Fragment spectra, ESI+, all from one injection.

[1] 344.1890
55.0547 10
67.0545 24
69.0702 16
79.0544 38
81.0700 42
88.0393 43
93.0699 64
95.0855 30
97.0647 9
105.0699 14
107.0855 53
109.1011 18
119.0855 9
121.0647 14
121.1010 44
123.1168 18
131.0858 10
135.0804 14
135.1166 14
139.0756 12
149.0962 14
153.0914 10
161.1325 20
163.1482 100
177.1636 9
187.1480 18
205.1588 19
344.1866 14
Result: C17H30NO4S+; most likely C17H29NO4S as [M+H]+. No structure assigned. Confidence 0.73. Retention time: 4.7 min.
Annotated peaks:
  m/z 55.0547 C4H7+
  m/z 67.0545 C5H7+
  m/z 69.0702 C5H9+
  m/z 79.0544 C6H7+
  m/z 81.0700 C6H9+
  m/z 88.0393 C3H6NO2+
  m/z 93.0699 C7H9+
  m/z 95.0855 C7H11+
  m/z 97.0647 C6H9O+
  m/z 105.0699 C8H9+
  m/z 107.0855 C8H11+
  m/z 109.1011 C8H13+
  m/z 119.0855 C9H11+
  m/z 121.0647 C8H9O+
  m/z 121.1010 C9H13+
  m/z 123.1168 C9H15+
  m/z 131.0858 C10H11+
  m/z 135.0804 C9H11O+
  m/z 135.1166 C10H15+
  m/z 139.0756 C8H11O2+
  m/z 149.0962 C10H13O+
  m/z 153.0914 C9H13O2+
  m/z 161.1325 C12H17+
  m/z 163.1482 C12H19+
  m/z 177.1636 C13H21+
  m/z 187.1480 C14H19+
  m/z 205.1588 C14H21O+
  m/z 344.1866 C17H30NO4S+ precursor

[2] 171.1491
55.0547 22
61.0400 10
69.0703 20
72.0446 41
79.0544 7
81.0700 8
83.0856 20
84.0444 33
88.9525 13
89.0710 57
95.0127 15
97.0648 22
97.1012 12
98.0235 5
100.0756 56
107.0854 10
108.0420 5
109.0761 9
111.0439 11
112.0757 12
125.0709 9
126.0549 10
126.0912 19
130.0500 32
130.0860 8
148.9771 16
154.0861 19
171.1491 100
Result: [M+H]+ of C9H18N2O; a weak lead is 3-Cyclohexyl-1,1-dimethylurea, CN(C)C(=O)NC1CCCCC1 or something close to it. Confidence 0.54. Retention time: 4.7 min.
Annotated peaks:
  m/z 55.0547 C4H7+
  m/z 69.0703 C5H9+
  m/z 72.0446 C3H6NO+ (loss of C6H13N)
  m/z 79.0544 C6H7+ (loss of C3H12N2O)
  m/z 81.0700 C6H9+ (loss of C3H10N2O)
  m/z 83.0856 C6H11+ (loss of C3H8N2O)
  m/z 84.0444 C4H6NO+ (loss of C5H13N)
  m/z 89.0710 C3H9N2O+ (loss of C6H10)
  m/z 97.0648 C6H9O+ (loss of C3H10N2)
  m/z 97.1012 C7H13+ (loss of C2H6N2O)
  m/z 100.0756 C5H10NO+ (loss of C4H9N)
  m/z 107.0854 C8H11+ (loss of CH8N2O)
  m/z 109.0761 C6H9N2+ (loss of C3H10O)
  m/z 112.0757 C6H10NO+ (loss of C3H9N)
  m/z 126.0912 C7H12NO+ (loss of C2H7N)
  m/z 171.1491 C9H19N2O+ precursor
Chance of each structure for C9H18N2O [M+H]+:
  3-Cyclohexyl-1,1-dimethylurea, CN(C)C(=O)NC1CCCCC1: 0.42
  not listed: 0.58

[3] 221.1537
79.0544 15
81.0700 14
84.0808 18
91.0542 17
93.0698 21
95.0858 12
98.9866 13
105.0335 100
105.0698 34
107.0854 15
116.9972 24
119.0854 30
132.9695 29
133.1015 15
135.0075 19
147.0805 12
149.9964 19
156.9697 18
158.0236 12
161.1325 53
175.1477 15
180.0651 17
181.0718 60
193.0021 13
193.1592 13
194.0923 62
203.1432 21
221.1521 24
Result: Mass differences fit H2O to 203.1432, CO to 193.1592, CH2O2 to 175.1477, C2H4O2 to 161.1325. Small ions: 161.1325 C12H17+, 133.1015 C10H13+, 119.0854 C9H11+, 107.0854 C8H11+, 105.0698 C8H9+, 95.0858 C7H11+, 93.0698 C7H9+, 91.0542 C7H7+, 84.0808 C5H10N+, 81.0700 C6H9+, 79.0544 C6H7+. Commonly read as 91.0542 (benzyl or tropylium), 84.0808 (lysine or pipecolate immonium), though other structures fit. Formula: undetermined. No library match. Retention time: 4.7 min.

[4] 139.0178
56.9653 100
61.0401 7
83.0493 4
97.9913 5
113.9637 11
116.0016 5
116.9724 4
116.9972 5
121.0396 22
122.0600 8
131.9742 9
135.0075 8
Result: Reads as calcium adduct ion (CaC4H7N2O+). This scan alone may not settle the call. Confidence 0.77. Retention time: 4.7 min.

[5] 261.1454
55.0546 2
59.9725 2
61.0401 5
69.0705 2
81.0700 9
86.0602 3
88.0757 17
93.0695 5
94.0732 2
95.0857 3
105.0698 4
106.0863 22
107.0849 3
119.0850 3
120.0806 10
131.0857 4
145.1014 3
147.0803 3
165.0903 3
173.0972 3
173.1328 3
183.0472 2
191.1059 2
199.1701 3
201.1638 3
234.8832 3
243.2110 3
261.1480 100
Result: Small ions: 119.0850 C9H11+, 107.0849 C8H11+, 106.0863 C4H12NO2+, 105.0698 C8H9+, 95.0857 C7H11+, 93.0695 C7H9+, 88.0757 C4H10NO+, 86.0602 C4H8NO+, 81.0700 C6H9+, 69.0705 C5H9+, 55.0546 C4H7+. Formula: undetermined. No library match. Retention time: 4.7 min.

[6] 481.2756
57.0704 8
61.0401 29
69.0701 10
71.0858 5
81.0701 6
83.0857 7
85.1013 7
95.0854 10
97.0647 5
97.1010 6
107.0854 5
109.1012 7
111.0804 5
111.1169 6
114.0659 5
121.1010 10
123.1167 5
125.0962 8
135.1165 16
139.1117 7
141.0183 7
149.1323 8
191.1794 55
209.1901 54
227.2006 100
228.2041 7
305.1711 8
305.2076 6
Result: Small ions: 149.1323 C11H17+, 139.1117 C9H15O+, 135.1165 C10H15+, 125.0962 C8H13O+, 121.1010 C9H13+, 114.0659 C4H8N3O+, 111.1169 C8H15+, 109.1012 C8H13+, 97.1010 C7H13+, 97.0647 C6H9O+, 95.0854 C7H11+, 85.1013 C6H13+, 83.0857 C6H11+, 81.0701 C6H9+, 69.0701 C5H9+, 57.0704 C4H9+. Tentative formulas, best first: C21H41N2O10+ 0.32. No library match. Retention time: 4.7 min.

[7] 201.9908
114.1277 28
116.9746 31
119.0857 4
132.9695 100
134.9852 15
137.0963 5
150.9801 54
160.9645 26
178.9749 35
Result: Likely inorganic or metal-containing ion. Confidence 0.80. Retention time: 4.7 min.

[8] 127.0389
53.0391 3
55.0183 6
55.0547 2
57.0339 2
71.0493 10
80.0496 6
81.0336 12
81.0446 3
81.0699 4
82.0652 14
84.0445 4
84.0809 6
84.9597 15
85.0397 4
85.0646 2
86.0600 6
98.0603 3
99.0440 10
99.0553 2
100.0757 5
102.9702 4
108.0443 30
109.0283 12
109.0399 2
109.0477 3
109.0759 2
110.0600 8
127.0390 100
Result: Mass differences fit H2O to 109.0283, CO to 99.0440, CH2O2 to 81.0336, C2H2O3 to 53.0391. Small ions: 109.0283 C6H5O2+, 99.0440 C5H7O2+, 85.0397 C3H5N2O+, 81.0446 C4H5N2+, 81.0336 C5H5O+, 71.0493 C4H7O+, 57.0339 C3H5O+, 55.0547 C4H7+, 55.0183 C3H3O+, 53.0391 C4H5+. Formula: undetermined. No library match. Retention time: 4.8 min.

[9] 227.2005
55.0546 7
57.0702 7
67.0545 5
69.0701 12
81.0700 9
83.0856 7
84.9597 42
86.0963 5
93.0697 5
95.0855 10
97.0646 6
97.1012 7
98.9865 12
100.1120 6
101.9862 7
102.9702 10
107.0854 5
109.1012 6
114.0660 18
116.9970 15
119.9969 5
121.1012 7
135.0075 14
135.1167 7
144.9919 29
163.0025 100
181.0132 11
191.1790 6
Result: Composition C14H27O2+; not identified further. This scan alone may not settle the call. Some main peaks are unassigned, so the spectrum may be mixed. Retention time: 4.8 min.

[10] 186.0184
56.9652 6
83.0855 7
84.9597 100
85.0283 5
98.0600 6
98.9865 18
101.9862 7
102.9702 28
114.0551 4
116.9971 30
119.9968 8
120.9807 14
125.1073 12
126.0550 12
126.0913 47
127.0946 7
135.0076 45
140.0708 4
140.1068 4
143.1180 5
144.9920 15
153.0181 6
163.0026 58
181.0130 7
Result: Best ion formula, uncertain: C10H4NO3+. Possibly formed in the source. Some main peaks are unassigned, so the spectrum may be mixed. Retention time: 4.8 min.

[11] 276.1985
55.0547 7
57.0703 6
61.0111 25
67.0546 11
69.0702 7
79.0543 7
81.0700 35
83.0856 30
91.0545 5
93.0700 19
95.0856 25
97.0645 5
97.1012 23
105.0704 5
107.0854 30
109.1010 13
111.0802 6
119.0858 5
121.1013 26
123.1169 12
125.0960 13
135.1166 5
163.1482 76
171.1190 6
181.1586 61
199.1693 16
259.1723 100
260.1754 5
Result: Mass differences fit NH3 to 259.1723. Tentative formulas, best first: C14H30NO2S+ 0.86. The first would be C14H29NO2S as [M+H]+. Under C14H30NO2S+: assigned ions: 259.1723 C14H27O2S+, 199.1693 C12H23O2+, 181.1586 C12H21O+, 163.1482 C12H19+, 135.1166 C10H15+, 125.0960 C8H13O+, 123.1169 C9H15+, 121.1013 C9H13+, 119.0858 C9H11+, 111.0802 C7H11O+, 109.1010 C8H13+, 107.0854 C8H11+, 105.0704 C8H9+, 97.1012 C7H13+, 97.0645 C6H9O+, 95.0856 C7H11+, 93.0700 C7H9+, 91.0545 C7H7+, 83.0856 C6H11+, 81.0700 C6H9+, 79.0543 C6H7+, 69.0702 C5H9+, 67.0546 C5H7+, 61.0111 C2H5S+, 57.0703 C4H9+, 55.0547 C4H7+. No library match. Retention time: 4.8 min.

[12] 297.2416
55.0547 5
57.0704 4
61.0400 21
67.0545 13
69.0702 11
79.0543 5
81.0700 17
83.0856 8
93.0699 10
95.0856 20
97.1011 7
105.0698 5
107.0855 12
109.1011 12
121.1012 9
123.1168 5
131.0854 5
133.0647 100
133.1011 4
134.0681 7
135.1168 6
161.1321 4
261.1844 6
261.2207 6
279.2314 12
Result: Composition C18H33O3+; not identified further. This scan alone may not settle the call. Confidence 0.93. Retention time: 4.8 min.
Annotated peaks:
  m/z 55.0547 C4H7+
  m/z 57.0704 C4H9+
  m/z 67.0545 C5H7+
  m/z 69.0702 C5H9+
  m/z 79.0543 C6H7+
  m/z 81.0700 C6H9+
  m/z 83.0856 C6H11+
  m/z 93.0699 C7H9+
  m/z 95.0856 C7H11+
  m/z 97.1011 C7H13+
  m/z 105.0698 C8H9+
  m/z 107.0855 C8H11+
  m/z 109.1011 C8H13+
  m/z 121.1012 C9H13+
  m/z 123.1168 C9H15+
  m/z 131.0854 C10H11+
  m/z 133.0647 C9H9O+
  m/z 133.1011 C10H13+
  m/z 135.1168 C10H15+
  m/z 161.1321 C12H17+
  m/z 261.2207 C18H29O+ (loss of 2 H2O)
  m/z 279.2314 C18H31O2+ (loss of H2O)

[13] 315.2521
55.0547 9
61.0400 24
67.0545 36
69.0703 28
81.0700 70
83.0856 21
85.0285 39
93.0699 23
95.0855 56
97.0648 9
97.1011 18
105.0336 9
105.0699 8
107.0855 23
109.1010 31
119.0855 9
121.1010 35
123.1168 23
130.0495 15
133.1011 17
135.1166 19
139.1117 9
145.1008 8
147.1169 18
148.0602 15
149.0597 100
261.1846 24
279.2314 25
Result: Best ion formula, uncertain: C18H35O4+. Confidence 0.63. Retention time: 4.8 min.
Annotated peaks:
  m/z 55.0547 C4H7+
  m/z 67.0545 C5H7+
  m/z 69.0703 C5H9+
  m/z 81.0700 C6H9+
  m/z 83.0856 C6H11+
  m/z 85.0285 C4H5O2+
  m/z 93.0699 C7H9+
  m/z 95.0855 C7H11+
  m/z 97.0648 C6H9O+
  m/z 97.1011 C7H13+
  m/z 105.0336 C7H5O+
  m/z 105.0699 C8H9+
  m/z 107.0855 C8H11+
  m/z 109.1010 C8H13+
  m/z 119.0855 C9H11+
  m/z 121.1010 C9H13+
  m/z 123.1168 C9H15+
  m/z 133.1011 C10H13+
  m/z 135.1166 C10H15+
  m/z 139.1117 C9H15O+
  m/z 145.1008 C11H13+
  m/z 147.1169 C11H15+
  m/z 279.2314 C18H31O2+ (loss of 2 H2O)

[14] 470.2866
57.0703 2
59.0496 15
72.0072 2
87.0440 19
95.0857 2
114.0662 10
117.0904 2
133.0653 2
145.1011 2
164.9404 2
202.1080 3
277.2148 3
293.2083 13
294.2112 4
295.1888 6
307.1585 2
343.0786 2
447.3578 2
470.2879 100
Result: C26H41NNaO5+; most likely C26H41NO5 as [M+Na]+. No structure assigned. Likely class: Steroids and steroid derivatives. Another ion of the same compound would help confirm this. Confidence 0.89. Retention time: 4.8 min.
Annotated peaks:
  m/z 57.0703 C4H9+
  m/z 59.0496 C3H7O+
  m/z 72.0072 C2H2NO2+
  m/z 87.0440 C4H7O2+
  m/z 95.0857 C7H11+
  m/z 117.0904 C6H13O2+
  m/z 133.0653 C9H9O+
  m/z 145.1011 C11H13+
  m/z 202.1080 C9H16NO4+
  m/z 293.2083 C16H30NaO3+
  m/z 470.2879 C26H41NNaO5+ precursor

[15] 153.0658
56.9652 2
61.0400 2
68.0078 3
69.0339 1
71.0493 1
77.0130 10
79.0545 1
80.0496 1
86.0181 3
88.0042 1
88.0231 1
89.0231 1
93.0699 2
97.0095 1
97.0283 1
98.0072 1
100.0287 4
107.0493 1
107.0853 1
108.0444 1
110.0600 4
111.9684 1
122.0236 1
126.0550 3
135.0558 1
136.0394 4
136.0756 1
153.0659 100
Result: Likely N1-Methyl-2-pyridone-5-carboxamide, Cn1cc(C(N)=O)ccc1=O (C7H8N2O2, [M+H]+). Confidence 0.86. Retention time: 4.8 min.
Annotated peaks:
  m/z 69.0339 C4H5O+ (loss of C3H4N2O)
  m/z 71.0493 C4H7O+ (loss of C3H2N2O)
  m/z 77.0130 C4HN2+ (loss of C3H8O2)
  m/z 79.0545 C6H7+ (loss of CH2N2O2)
  m/z 80.0496 C5H6N+ (loss of C2H3NO2)
  m/z 97.0283 C5H5O2+ (loss of C2H4N2)
  m/z 108.0444 C6H6NO+ (loss of CH3NO)
  m/z 110.0600 C6H8NO+ (loss of HNCO)
  m/z 122.0236 C6H4NO2+ (loss of CH5N)
  m/z 126.0550 C6H8NO2+ (loss of HCN)
  m/z 135.0558 C7H7N2O+ (loss of H2O)
  m/z 136.0394 C7H6NO2+ (loss of NH3)
  m/z 153.0659 C7H9N2O2+ precursor
Chance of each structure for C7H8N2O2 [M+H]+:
  N1-Methyl-2-pyridone-5-carboxamide, Cn1cc(C(N)=O)ccc1=O: 0.86
  not listed: 0.14

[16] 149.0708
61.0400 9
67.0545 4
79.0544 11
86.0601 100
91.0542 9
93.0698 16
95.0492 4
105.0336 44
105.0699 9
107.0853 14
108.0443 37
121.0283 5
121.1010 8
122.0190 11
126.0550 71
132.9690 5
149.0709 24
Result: Best ion formula, uncertain: C8H9N2O+. Retention time: 4.8 min.

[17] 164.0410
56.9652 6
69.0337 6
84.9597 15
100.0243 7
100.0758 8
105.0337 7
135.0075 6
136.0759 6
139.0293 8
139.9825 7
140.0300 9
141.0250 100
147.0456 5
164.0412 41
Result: Formula: undetermined. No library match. Retention time: 4.8 min.

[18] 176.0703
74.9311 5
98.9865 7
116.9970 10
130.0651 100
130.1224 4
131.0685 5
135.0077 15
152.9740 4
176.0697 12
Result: Tentatively Indole-3-acetic acid, O=C(O)Cc1c[nH]c2ccccc12 (C10H9NO2, [M+H]+). Confidence 0.56. Retention time: 4.8 min.
Annotated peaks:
  m/z 130.0651 C9H8N+ (loss of CH2O2)
  m/z 176.0697 C10H10NO2+ precursor
Chance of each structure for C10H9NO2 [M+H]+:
  Indole-3-acetic acid, O=C(O)Cc1c[nH]c2ccccc12: 0.56
  not listed: 0.44

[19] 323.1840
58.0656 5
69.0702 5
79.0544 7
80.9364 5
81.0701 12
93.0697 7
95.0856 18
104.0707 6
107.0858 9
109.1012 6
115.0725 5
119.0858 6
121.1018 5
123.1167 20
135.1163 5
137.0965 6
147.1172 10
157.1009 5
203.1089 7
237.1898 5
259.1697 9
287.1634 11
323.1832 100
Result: Best ion formula, uncertain: C18H27O5+. Another ion of the same compound would help confirm this. Confidence 0.65. Retention time: 4.9 min.
Annotated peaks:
  m/z 69.0702 C5H9+
  m/z 79.0544 C6H7+
  m/z 81.0701 C6H9+
  m/z 93.0697 C7H9+
  m/z 95.0856 C7H11+
  m/z 107.0858 C8H11+
  m/z 109.1012 C8H13+
  m/z 119.0858 C9H11+
  m/z 121.1018 C9H13+
  m/z 123.1167 C9H15+
  m/z 135.1163 C10H15+
  m/z 137.0965 C9H13O+
  m/z 147.1172 C11H15+
  m/z 157.1009 C12H13+
  m/z 259.1697 C17H23O2+ (loss of CH2O2 + H2O)
  m/z 287.1634 C18H23O3+ (loss of 2 H2O)
  m/z 323.1832 C18H27O5+ precursor

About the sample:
Species: Homo sapiens
MS platform: Q Exactive
Material: urine
Method: C18 RP-UHPLC, positive mode, Q Exactive
Project: IIN - Seed Urine Data
MassIVE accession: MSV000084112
